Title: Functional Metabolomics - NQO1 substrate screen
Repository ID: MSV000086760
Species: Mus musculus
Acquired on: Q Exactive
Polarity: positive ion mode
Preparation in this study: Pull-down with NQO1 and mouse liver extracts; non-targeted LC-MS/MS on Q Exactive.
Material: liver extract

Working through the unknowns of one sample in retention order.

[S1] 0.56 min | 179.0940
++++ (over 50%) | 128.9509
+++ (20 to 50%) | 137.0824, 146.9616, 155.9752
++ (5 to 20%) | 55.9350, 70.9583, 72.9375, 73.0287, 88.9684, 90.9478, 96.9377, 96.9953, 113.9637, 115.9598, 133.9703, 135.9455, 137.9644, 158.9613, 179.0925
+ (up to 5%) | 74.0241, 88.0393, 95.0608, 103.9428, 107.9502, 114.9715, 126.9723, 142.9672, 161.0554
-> Likely inorganic or metal-containing ion.

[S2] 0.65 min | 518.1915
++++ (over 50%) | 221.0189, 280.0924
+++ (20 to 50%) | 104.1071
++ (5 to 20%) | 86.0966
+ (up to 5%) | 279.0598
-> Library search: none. No formula scored well.

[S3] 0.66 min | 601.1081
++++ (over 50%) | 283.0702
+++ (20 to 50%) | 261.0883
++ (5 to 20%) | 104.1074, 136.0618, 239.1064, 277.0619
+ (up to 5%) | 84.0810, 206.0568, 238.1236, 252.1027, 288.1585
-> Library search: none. No formula scored well.

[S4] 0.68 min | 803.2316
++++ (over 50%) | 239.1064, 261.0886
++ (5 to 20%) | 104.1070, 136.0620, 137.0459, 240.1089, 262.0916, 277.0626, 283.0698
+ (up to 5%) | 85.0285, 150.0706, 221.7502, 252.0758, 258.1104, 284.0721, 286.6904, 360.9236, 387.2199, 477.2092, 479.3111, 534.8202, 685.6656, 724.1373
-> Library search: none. No formula scored well.

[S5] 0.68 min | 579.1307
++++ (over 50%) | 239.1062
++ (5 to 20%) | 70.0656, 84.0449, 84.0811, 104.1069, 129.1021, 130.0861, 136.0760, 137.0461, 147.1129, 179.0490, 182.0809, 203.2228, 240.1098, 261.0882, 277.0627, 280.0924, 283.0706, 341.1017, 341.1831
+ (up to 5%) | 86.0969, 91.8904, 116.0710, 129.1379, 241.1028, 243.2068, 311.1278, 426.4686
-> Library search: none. No formula scored well.

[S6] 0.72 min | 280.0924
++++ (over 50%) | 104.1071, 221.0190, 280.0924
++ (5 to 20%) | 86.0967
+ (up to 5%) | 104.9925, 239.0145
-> Fragment formulas: 221.0190 C5H11NaO6P+, 104.1071 C5H14NO+, 86.0967 C5H12N+. Likely Glycero-3-phosphocholine, C[N+](C)(C)CCOP(=O)([O-])OCC(O)CO (C8H20NO6P, [M+Na]+). Class: Glycerophospholipids.
Ranked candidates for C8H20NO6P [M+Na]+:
- Glycero-3-phosphocholine, C[N+](C)(C)CCOP(=O)([O-])OCC(O)CO (83%)
- other (17%)

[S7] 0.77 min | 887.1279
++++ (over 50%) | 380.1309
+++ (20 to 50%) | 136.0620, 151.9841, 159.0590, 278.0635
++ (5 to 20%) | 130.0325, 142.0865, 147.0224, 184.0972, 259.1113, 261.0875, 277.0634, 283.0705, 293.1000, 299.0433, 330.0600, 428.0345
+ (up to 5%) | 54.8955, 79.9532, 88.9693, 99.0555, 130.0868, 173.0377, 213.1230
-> Main product ions: 159.0590 C6H11N2OS+, 136.0620 C5H6N5+. Best ion formula, uncertain: C24H42N8O18P3S2+.

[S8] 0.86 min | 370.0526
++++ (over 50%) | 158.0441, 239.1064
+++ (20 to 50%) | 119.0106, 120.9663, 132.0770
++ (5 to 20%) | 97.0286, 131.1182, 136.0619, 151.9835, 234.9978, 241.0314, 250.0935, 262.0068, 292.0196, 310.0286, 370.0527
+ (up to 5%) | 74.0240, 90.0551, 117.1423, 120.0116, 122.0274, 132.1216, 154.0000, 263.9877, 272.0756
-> Fragments: 234.9978 C5H9NaO7P+, 136.0619 C5H6N5+, 132.0770 C4H10N3O2+, 119.0106 C5H4NaO2+, 97.0286 C5H5O2+. The ion is C10H14N5NaO7P+.

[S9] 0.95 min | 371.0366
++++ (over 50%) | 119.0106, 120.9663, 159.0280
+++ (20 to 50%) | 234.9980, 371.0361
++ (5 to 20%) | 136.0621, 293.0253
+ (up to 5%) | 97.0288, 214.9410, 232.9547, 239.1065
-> Main product ions: 159.0280 C5H4N4NaO+, 119.0106 C5H4NaO2+. Likely Inosine-5'-monophosphate, O=c1nc[nH]c2c1ncn2C1OC(COP(=O)(O)O)C(O)C1O (C10H13N4O8P, [M+Na]+).
Ranked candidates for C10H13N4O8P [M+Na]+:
- Inosine-5'-monophosphate, O=c1nc[nH]c2c1ncn2C1OC(COP(=O)(O)O)C(O)C1O (73%)
- other (27%)

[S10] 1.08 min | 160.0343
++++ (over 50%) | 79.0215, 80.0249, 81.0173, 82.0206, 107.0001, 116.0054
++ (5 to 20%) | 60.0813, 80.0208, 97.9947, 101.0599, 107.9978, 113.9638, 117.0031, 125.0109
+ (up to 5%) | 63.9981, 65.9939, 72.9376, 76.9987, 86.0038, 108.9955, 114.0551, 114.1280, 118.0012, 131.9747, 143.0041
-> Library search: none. No formula scored well.

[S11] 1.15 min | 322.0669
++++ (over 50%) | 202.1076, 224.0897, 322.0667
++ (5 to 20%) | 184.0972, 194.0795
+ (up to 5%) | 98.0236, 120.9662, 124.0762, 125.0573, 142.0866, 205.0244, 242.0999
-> Fragments: 224.0897 C9H15NNaO4+, 194.0795 C8H13NNaO3+. Likely Phosphopantothenic acid, CC(C)(COP(=O)(O)O)C(O)C(=O)NCCC(=O)O (C9H18NO8P, [M+Na]+). Class: Carboxylic acids and derivatives.
Ranked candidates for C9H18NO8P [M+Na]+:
- Phosphopantothenic acid, CC(C)(COP(=O)(O)O)C(O)C(=O)NCCC(=O)O (79%)
- CC(C)(CO)C(O)C(=O)NCCC(=O)OP(=O)(O)O (3%)
- other (18%)

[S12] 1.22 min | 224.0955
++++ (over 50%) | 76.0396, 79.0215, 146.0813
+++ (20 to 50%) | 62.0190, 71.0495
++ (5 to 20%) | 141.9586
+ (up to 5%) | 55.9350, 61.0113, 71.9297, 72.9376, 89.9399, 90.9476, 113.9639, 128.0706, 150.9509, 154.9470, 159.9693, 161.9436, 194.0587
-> Fragment formulas: 146.0813 C6H12NO3+, 79.0215 C2H7OS+, 76.0396 C2H6NO2+. Best ion formula, uncertain: C8H18NO4S+.

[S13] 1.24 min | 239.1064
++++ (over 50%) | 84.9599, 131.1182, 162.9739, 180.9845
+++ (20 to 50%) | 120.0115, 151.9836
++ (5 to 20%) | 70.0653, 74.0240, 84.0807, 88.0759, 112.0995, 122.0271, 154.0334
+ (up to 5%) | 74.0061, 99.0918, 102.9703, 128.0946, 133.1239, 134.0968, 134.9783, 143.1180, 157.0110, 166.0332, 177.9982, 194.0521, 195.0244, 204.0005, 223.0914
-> Fragment formulas: 131.1182 C6H15N2O+, 120.0115 C3H6NO2S+, 88.0759 C4H10NO+. Best ion formula, uncertain: C8H19N2O4S+. Some main peaks are unassigned, so the spectrum may be mixed.

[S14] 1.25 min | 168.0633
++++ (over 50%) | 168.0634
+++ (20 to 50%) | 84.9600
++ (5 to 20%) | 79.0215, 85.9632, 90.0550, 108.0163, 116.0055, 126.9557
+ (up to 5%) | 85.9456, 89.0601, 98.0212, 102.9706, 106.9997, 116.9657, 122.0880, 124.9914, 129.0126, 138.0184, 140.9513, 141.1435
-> The ion is C6H11NNaO3+. Another ion of the same compound would help confirm this.

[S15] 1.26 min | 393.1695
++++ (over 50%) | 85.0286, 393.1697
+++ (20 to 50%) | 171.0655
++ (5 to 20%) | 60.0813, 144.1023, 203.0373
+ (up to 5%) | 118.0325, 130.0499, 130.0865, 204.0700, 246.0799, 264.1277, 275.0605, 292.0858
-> Fragments: 203.0373 C8H11O4S+, 171.0655 C8H11O4+, 85.0286 C4H5O2+, 60.0813 C3H10N+. C16H29N2O7S+; most likely C16H28N2O7S as [M+H]+. No structure assigned. Class: Carboxylic acids and derivatives.
Ranked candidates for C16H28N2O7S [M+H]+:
- CC(=O)NC(CSC(C)CC(=O)OC(CC(=O)[O-])C[N+](C)(C)C)C(=O)O (in silico) (15%)
- CC(=O)NC(CSCC(C)C(=O)OC(CC(=O)[O-])C[N+](C)(C)C)C(=O)O (in silico) (4%)
- other (81%)

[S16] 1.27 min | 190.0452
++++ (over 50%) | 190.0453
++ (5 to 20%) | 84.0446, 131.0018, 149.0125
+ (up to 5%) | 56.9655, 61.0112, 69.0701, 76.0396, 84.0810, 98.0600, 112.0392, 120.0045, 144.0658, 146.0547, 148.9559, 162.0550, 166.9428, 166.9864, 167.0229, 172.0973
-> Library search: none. No formula scored well. Losses from the precursor: CO2 to 146.0547.

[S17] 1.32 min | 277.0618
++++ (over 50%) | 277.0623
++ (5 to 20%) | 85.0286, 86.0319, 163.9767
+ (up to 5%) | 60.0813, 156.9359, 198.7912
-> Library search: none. No formula scored well.

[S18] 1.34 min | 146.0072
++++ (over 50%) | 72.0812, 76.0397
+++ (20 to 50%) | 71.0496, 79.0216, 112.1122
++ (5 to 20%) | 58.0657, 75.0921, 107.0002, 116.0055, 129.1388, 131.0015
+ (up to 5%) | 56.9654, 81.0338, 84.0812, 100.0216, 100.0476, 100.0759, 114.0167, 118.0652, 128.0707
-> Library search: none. No formula scored well.

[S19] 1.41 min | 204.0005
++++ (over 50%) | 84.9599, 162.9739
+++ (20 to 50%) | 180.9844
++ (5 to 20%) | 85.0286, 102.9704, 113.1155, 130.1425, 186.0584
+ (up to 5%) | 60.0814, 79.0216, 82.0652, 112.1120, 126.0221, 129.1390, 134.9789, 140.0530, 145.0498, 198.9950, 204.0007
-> Likely inorganic or metal-containing ion.
